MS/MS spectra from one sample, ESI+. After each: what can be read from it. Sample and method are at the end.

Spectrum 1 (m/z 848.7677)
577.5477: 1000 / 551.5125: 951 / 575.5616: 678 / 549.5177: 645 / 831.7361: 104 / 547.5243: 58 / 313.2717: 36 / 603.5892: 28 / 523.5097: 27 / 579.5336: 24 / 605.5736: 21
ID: Composition C53H102NO6+; not identified further. This scan alone may not settle the call. Retention 1679 s.

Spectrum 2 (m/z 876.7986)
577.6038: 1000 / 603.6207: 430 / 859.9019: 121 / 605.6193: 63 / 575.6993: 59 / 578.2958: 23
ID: Composition C55H106NO6+; not identified further. This scan alone may not settle the call. Retention 1696 s.

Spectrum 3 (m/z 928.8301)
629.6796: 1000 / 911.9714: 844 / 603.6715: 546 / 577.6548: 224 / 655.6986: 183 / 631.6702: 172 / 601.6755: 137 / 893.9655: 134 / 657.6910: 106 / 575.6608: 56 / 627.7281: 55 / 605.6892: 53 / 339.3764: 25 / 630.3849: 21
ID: Tentative composition C59H110NO6+. Retention 1702 s.

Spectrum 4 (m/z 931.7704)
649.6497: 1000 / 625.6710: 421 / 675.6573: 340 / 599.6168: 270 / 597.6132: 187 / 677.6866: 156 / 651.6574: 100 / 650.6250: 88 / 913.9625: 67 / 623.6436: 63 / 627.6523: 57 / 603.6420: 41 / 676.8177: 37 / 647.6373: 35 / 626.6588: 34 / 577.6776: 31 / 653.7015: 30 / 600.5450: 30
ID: Composition C59H104NaO6+; not identified further. This scan alone may not settle the call. Retention 1681 s.

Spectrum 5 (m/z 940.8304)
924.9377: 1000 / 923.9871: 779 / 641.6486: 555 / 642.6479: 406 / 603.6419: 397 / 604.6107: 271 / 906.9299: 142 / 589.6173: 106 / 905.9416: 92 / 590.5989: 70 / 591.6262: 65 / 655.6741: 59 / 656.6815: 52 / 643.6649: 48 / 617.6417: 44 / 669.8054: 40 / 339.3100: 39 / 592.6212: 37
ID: Tentative composition C60H110NO6+. This scan alone may not settle the call. Much of the strong signal is not assigned to this ion. Retention 1690 s.

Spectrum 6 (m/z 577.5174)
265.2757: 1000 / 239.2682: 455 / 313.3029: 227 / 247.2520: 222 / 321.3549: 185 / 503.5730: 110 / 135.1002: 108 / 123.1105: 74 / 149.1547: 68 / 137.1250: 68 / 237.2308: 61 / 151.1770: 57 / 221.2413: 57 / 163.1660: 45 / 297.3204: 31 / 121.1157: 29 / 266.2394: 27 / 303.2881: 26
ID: Tentative composition C37H69O4+. This scan alone may not settle the call. Much of the strong signal is not assigned to this ion. Retention 1694 s.

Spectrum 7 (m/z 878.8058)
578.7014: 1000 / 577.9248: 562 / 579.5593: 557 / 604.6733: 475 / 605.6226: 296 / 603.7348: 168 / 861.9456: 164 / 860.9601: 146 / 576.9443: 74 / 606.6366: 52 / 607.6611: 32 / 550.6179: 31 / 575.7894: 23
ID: Tentative composition C55H106NO6+. What was isolated is the M+2 isotope of that ion. Retention 1692 s.

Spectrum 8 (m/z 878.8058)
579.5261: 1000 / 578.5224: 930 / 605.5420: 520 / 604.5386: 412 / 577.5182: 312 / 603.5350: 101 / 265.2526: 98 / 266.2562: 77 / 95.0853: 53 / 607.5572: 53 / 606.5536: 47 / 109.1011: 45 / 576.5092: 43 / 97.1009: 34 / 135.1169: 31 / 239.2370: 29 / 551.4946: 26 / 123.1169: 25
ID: Composition C55H106NO6+; not identified further. What was isolated is the M+2 isotope of that ion. Retention 1692 s.

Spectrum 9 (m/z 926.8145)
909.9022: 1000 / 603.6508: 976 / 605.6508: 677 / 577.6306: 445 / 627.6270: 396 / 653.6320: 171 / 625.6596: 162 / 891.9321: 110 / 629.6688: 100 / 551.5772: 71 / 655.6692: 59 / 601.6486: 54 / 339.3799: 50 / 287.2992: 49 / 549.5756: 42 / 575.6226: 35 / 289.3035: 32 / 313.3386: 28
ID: Tentative composition C59H108NO6+. This scan alone may not settle the call. Retention 1692 s.

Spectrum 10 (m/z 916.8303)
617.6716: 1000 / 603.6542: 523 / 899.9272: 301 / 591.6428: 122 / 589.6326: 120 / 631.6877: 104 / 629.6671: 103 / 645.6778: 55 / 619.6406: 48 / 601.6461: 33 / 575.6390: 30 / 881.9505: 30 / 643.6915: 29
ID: Tentative composition C58H110NO6+. Retention 1707 s.

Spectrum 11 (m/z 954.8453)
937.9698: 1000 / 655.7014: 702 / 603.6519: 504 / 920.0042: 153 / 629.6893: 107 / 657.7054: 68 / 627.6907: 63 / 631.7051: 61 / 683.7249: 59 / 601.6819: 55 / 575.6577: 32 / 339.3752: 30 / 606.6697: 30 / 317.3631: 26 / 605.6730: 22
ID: Tentative composition C61H112NO6+. Retention 1702 s.

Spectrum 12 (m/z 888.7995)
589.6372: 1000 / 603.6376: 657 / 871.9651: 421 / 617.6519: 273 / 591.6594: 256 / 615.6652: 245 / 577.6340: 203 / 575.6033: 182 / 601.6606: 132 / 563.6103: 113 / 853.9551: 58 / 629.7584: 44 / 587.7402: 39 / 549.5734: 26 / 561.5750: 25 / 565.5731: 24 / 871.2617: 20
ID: Tentative composition C56H106NO6+. Retention 1686 s.

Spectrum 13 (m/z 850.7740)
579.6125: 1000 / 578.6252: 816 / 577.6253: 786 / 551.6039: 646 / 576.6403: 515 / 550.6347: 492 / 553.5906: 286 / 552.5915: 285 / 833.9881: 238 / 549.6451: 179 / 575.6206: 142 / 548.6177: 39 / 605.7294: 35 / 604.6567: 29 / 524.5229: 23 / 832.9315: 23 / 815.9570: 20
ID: Tentative composition C53H102NO6+. What was isolated is the M+2 isotope of that ion. Retention 1674 s.

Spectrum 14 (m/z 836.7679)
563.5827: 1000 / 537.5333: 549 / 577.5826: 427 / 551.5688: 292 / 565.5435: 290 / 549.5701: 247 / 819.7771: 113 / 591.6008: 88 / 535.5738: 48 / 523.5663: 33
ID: Tentative composition C52H102NO6+. Retention 1681 s.

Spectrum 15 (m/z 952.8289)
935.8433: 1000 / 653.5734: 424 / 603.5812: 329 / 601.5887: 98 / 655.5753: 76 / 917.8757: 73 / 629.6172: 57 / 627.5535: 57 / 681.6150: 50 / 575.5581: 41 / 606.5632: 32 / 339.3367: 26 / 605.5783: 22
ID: Tentative composition C61H110NO6+. This scan alone may not settle the call. Much of the strong signal is not assigned to this ion. Retention 1679 s.

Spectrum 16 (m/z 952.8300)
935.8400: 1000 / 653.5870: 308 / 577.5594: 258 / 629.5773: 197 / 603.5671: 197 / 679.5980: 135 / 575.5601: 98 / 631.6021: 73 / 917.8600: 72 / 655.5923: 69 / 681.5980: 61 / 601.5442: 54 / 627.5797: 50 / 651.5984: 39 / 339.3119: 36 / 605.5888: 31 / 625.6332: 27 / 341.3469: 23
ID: Tentative composition C61H110NO6+. This scan alone may not settle the call. Retention 1687 s.

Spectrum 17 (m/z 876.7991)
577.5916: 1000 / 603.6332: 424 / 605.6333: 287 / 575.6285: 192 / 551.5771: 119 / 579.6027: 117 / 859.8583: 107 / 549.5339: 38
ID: Composition C55H106NO6+; not identified further. Likely class: Glycerolipids. This scan alone may not settle the call. Confidence 0.97. Retention 1704 s.

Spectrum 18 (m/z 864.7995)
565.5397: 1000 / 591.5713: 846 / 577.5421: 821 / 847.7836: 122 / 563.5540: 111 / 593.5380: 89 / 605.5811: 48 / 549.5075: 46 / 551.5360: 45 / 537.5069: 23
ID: Tentative composition C54H106NO6+. Confidence 0.79. Retention 1705 s.

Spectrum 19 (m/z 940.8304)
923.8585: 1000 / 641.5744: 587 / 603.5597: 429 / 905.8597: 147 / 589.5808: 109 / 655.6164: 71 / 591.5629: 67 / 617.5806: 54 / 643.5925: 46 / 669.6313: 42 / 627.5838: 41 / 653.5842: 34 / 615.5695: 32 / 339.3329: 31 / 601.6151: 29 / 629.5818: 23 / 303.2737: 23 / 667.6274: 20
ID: Tentative composition C60H110NO6+. This scan alone may not settle the call. Much of the strong signal is not assigned to this ion. Retention 1690 s.

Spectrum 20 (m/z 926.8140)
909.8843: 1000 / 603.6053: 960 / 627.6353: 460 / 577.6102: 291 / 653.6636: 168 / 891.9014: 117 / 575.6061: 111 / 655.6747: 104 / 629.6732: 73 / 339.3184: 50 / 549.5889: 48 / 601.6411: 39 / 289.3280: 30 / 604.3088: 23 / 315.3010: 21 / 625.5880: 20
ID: Tentative composition C59H108NO6+. Retention 1683 s.

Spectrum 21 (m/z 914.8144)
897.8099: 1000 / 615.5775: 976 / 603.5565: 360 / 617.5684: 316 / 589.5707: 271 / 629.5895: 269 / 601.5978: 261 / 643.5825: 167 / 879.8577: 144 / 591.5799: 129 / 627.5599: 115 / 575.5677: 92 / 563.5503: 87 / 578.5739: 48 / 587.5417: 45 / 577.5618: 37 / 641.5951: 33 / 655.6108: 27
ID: Tentative composition C58H108NO6+. Retention 1683 s.

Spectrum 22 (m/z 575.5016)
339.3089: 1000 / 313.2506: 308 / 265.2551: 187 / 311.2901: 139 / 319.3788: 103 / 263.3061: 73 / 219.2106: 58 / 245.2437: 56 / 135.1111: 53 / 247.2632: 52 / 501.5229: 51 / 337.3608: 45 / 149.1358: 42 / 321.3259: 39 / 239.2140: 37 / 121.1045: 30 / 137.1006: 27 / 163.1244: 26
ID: Tentative composition C37H67O4+. Much of the strong signal is not assigned to this ion. Retention 1675 s.

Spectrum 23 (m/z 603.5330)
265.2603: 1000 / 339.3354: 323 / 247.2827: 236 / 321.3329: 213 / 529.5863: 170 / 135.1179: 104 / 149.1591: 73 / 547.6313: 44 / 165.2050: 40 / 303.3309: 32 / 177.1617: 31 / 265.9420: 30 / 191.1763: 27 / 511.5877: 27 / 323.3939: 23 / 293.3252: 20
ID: Tentative composition C39H71O4+. Much of the strong signal is not assigned to this ion. Retention 1694 s.

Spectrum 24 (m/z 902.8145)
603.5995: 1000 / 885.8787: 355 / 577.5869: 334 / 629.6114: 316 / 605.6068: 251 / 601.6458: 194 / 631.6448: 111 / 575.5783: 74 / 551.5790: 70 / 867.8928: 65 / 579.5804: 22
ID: Composition C57H108NO6+; not identified further. Retention 1704 s.

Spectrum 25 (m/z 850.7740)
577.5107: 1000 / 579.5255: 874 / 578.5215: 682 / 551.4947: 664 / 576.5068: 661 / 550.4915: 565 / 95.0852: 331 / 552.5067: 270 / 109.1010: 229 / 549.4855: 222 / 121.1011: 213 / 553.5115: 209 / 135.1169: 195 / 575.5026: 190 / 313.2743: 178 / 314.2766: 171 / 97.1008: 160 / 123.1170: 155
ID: Tentative composition C53H102NO6+. What was isolated is the M+2 isotope of that ion. Retention 1674 s.

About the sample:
Organism or sample type: Homo sapiens
Instrument: LTQ Orbitrap Velos
Sample: method: lipidomics LC-MS/MS positive mode, LTQ Orbitrap Velos; treatment: Ebola virus infection; material: hepatocarcinoma cell line cells; time: 8 h; extract: chloroform/methanol lipid phase (MPLEx)
Title: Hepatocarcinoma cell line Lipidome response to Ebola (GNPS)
Keywords: omics, lipidomics, Ebola
